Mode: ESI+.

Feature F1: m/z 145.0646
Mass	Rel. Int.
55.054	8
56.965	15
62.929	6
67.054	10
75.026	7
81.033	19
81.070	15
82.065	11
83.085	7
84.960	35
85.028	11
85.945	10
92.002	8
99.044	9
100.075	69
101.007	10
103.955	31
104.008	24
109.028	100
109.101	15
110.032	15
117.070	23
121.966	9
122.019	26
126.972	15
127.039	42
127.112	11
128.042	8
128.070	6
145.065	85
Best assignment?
Ion formula probably C10H9O+. Some main peaks are unassigned, so the spectrum may be mixed. Observed at 2.3 min.

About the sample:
The study covers: Aspergillaceae sp., Meruliaceae sp.
MS platform: Q Exactive Plus
Run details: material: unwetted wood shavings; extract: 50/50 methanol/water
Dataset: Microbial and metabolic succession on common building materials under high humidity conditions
Keywords: metabolomics, built environment, wood
